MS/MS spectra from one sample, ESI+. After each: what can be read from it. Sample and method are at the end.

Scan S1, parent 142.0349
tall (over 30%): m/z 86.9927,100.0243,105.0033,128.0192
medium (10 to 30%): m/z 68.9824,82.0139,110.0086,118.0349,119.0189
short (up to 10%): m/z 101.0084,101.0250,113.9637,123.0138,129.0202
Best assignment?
Likely magnesium adduct ion: MgC4H8NO3+. It comes off at 0.3 min.

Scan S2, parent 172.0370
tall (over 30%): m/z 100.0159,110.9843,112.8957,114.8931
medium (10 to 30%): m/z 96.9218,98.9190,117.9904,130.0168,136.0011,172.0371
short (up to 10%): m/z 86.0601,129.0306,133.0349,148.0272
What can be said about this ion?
The ion is C5H11KNO3+. Another ion of the same compound would help confirm this. Much of the strong signal is not assigned to this ion. It comes off at 0.3 min.

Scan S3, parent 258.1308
tall (over 30%): m/z 155.0678 [C6H12NaO3+],171.0628 [C6H12NaO4+ (loss of C4H9NO)],258.1309 [C10H21NNaO5+ precursor]
short (up to 10%): m/z 156.0712,172.0661
What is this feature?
Ion formula probably C10H21NNaO5+. Another ion of the same compound would help confirm this. It comes off at 0.3 min.

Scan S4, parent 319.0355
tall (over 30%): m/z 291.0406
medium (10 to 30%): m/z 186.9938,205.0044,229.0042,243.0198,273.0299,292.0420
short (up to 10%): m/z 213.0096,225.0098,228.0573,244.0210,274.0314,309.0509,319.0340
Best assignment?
Mass differences fit CO to 291.0406, CH2O2 to 273.0299, C5H8O4 to 186.9938. Candidate ion formulas, none certain: C12H12N2NaO5S+ 0.21; C7H16N2O8PS+ 0.09. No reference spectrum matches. It comes off at 0.3 min.

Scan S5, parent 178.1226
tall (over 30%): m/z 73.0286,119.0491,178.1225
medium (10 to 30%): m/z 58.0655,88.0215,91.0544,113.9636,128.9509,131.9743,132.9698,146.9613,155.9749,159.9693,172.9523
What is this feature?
The ion is C11H16NO+. Much of the strong signal is not assigned to this ion. It comes off at 0.2 min.

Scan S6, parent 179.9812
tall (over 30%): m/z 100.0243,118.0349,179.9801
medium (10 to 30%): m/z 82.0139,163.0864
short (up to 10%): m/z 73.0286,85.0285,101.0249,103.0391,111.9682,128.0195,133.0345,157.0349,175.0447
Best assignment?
Mass differences fit SO3 to 100.0243. Formula: undetermined. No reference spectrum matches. It comes off at 0.4 min.

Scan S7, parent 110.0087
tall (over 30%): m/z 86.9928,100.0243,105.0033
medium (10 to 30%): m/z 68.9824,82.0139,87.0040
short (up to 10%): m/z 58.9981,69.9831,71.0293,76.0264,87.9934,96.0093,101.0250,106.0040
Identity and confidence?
Likely magnesium adduct ion: MgC3H4NO2+. It comes off at 0.4 min.

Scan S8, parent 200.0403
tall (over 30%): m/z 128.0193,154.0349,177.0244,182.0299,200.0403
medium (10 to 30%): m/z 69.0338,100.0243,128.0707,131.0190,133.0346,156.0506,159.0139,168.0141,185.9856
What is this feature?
Mass differences fit H2O to 182.0299, CH4O to 168.0141, CO2 to 156.0506, CH2O2 to 154.0349. Formula: undetermined. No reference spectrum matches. It comes off at 0.4 min.

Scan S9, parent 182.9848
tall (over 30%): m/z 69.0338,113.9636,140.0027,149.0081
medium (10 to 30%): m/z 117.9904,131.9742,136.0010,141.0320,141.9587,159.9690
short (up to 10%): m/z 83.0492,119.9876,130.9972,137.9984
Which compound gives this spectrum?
Likely inorganic or metal-containing ion. A better scan would help confirm this. It comes off at 0.2 min.

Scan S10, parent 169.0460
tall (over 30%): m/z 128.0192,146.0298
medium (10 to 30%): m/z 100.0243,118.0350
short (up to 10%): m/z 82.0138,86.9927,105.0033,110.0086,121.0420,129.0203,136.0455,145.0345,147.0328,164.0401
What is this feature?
Likely magnesium adduct ion: MgC5H9N2O3+. It comes off at 0.4 min.

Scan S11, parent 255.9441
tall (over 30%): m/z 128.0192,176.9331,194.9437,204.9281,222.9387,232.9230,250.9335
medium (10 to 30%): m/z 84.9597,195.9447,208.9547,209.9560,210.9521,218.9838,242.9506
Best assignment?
Likely inorganic or metal-containing ion. It comes off at 0.2 min.

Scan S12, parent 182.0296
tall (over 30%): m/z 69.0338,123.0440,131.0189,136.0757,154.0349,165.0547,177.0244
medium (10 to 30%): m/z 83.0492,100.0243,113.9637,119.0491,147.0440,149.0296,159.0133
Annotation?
Mass differences fit CO to 154.0349. Formula: undetermined. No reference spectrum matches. It comes off at 0.4 min.

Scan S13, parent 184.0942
tall (over 30%): m/z 69.0338 [C4H5O+],125.0209 [C4H6NaO3+ (loss of C3H9N)]
medium (10 to 30%): m/z 57.0339 [C3H5O+],61.0288 [C2H5O2+],80.9480,83.0492 [C5H7O+],85.0285 [C4H5O2+ (loss of C3H10NNaO)],99.0440 [C5H7O2+ (loss of C2H8NNaO)],111.0440 [C6H7O2+ (loss of CH8NNaO)],119.9876,129.0546 [C6H9O3+ (loss of CH6NNa)],137.9981,184.0945 [C7H15NNaO3+ precursor]
short (up to 10%): m/z 87.0441 [C4H7O2+ (loss of C3H8NNaO)]
Which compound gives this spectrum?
Tentatively Carnitine, C[N+](C)(C)CC(O)CC(=O)O (C7H15NO3, [M+Na]+). A better scan would help confirm this. It comes off at 0.3 min.
Ranked candidates for C7H16NO3 [M+Na]+: 0.59 Carnitine, C[N+](C)(C)CC(O)CC(=O)O; 0.41 something else

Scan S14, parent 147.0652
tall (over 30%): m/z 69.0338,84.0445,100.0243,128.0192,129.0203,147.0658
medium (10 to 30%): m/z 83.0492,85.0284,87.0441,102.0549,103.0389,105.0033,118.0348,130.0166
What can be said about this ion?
The ion is C6H11O4+. Much of the strong signal is not assigned to this ion. It comes off at 0.4 min.

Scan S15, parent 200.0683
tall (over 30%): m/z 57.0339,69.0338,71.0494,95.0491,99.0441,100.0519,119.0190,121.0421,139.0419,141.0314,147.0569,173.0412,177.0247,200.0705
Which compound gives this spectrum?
Low-mass fragments fit 99.0441 C5H7O2+, 95.0491 C6H7O+, 71.0494 C4H7O+, 69.0338 C4H5O+, 57.0339 C3H5O+. Formula: undetermined. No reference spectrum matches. It comes off at 0.3 min.

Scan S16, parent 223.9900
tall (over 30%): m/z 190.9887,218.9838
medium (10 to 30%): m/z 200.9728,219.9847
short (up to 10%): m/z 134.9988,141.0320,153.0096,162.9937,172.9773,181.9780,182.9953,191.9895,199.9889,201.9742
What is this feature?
Likely metal adduct ion. It comes off at 0.2 min.

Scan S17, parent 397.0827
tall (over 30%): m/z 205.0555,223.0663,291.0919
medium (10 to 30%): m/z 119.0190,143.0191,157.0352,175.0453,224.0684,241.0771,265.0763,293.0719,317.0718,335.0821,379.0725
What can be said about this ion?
Mass differences fit H2O to 379.0725. Candidate ion formulas, none certain: C18H16F3N2O3S+ 0.37. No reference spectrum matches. It comes off at 0.4 min.

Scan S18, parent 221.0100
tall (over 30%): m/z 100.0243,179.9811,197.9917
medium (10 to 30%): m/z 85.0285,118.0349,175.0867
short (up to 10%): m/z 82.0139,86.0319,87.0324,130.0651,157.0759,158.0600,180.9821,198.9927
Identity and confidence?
Low-mass fragments fit 85.0285 C4H5O2+. Formula: undetermined. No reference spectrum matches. It comes off at 0.4 min.

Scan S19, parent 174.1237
tall (over 30%): m/z 174.1238 [C7H16N3O2+ precursor]
medium (10 to 30%): m/z 71.0607 [C3H7N2+],87.0441 [C4H7O2+ (loss of C3H9N3)],140.0029,149.0082
short (up to 10%): m/z 57.0452 [C2H5N2+],69.0338 [C4H5O+],83.0492 [C5H7O+ (loss of C2H9N3O)],85.0285 [C4H5O2+ (loss of C3H11N3)],86.0602 [C4H8NO+ (loss of C3H8N2O)],104.0706 [C4H10NO2+ (loss of C3H6N2)],128.0191,143.0816 [C6H11N2O2+ (loss of CH5N)],151.9375
Which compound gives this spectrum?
Ion C7H16N3O2+, likely [M+H]+ of C7H15N3O2; structure open. Likely class: Carboxylic acids and derivatives. A better scan would help confirm this. It comes off at 0.4 min.
Ranked candidates for C7H15N3O2 [M+H]+: 0.20 CN=C(NC)NCCCC(=O)O (in silico); 0.80 something else

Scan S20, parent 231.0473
tall (over 30%): m/z 85.0285 [C4H5O2+],199.0213 [C6H8NaO6+ (loss of CH4O)],231.0475 [C7H12NaO7+ precursor]
medium (10 to 30%): m/z 61.0288 [C2H5O2+],73.0286 [C3H5O2+],91.0389 [C3H7O3+],97.0281 [C5H5O2+],148.0473,149.0557,184.0580,213.0372 [C7H10NaO6+ (loss of H2O)],223.0664
short (up to 10%): m/z 69.0338 [C4H5O+],133.0344
Identity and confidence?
Ion formula probably C7H12NaO7+. It comes off at 0.3 min.
Ranked candidates for C7H12O7 [M+Na]+: 0.21 methyl beta-glucuronoside, COC1OC(C(=O)O)C(O)C(O)C1O; 0.79 something else

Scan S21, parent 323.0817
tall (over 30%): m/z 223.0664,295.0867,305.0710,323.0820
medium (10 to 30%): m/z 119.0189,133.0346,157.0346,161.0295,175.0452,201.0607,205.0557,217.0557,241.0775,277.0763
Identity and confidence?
Mass differences fit H2O to 305.0710, CO to 295.0867, CH2O2 to 277.0763, C6H10O5 to 161.0295. Candidate ion formulas, none certain: C16H16N2NaO2S+ 0.11. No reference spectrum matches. It comes off at 0.3 min.

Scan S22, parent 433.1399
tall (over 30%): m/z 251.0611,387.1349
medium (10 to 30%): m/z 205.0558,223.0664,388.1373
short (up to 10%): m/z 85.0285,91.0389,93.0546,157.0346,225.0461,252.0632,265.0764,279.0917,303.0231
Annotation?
Mass differences fit CH2O2 to 387.1349. Low-mass fragments fit 93.0546 C3H9O3+, 91.0389 C3H7O3+. Candidate ion formulas, none certain: C19H26N2NaO6S+ 0.13. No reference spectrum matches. It comes off at 0.3 min.

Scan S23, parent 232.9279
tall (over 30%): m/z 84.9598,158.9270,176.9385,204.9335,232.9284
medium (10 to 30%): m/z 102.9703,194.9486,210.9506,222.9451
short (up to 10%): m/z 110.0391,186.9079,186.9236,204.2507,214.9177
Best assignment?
Likely inorganic or metal-containing ion. It comes off at 0.2 min.

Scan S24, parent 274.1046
tall (over 30%): m/z 187.0367 [C9H8NaO3+ (loss of C4H9NO)],274.1047 [C13H17NNaO4+ precursor]
medium (10 to 30%): m/z 171.0417 [C9H8NaO2+]
short (up to 10%): m/z 188.0403,205.0687,215.0316 [C10H8NaO4+ (loss of C3H9N)],227.0502
Best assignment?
Ion formula probably C13H17NNaO4+. It comes off at 0.3 min.

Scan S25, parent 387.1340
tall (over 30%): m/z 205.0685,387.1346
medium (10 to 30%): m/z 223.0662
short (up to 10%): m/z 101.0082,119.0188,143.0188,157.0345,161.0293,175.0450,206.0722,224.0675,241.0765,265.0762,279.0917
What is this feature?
Candidate ion formulas, none certain: C18H24N2NaO4S+ 0.13. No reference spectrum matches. It comes off at 0.3 min.

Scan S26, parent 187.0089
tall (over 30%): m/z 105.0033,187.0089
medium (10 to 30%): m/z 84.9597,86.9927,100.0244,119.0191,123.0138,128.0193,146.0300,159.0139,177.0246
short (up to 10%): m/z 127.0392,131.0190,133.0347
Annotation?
Mass differences fit CO to 159.0139. Formula: undetermined. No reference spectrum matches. It comes off at 0.4 min.

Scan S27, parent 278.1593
tall (over 30%): m/z 205.0195,236.1494 [C10H22NO5+ (loss of C2H2O)],260.1489 [C12H22NO5+ (loss of H2O)],278.1594 [C12H24NO6+ precursor]
medium (10 to 30%): m/z 117.0547 [C5H9O3+],144.1019 [C7H14NO2+],187.0088,228.0350
short (up to 10%): m/z 58.0656 [C3H8N+],60.0812 [C3H10N+],84.0445 [C4H6NO+],161.0299,223.0298,261.1528
What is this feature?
Ion formula probably C12H24NO6+. It comes off at 0.4 min.

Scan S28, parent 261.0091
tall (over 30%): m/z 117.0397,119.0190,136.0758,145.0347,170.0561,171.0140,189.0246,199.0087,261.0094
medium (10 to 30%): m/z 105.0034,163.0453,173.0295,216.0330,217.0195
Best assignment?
Mass differences fit CO2 to 217.0195. Formula: undetermined. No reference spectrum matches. It comes off at 0.4 min.

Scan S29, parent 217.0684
tall (over 30%): m/z 85.0285 [C4H5O2+],217.0685 [C7H14NaO6+ precursor]
short (up to 10%): m/z 60.0812,80.9480,90.9766,96.9217,98.9190,144.1020,159.0653 [C7H11O4+ (loss of H3NaO2)],170.0297,194.0076,199.0209
Identity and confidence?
Ion C7H14NaO6+, likely [M+Na]+ of C7H14O6; structure open. A better scan would help confirm this. It comes off at 0.2 min.

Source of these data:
Source given for the study: environmental samples
Mass spectrometer: Q Exactive
Preparation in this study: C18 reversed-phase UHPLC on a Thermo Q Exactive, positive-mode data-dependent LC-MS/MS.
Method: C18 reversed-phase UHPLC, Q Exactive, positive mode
Project: EMP 500 Metabolomics
Tags: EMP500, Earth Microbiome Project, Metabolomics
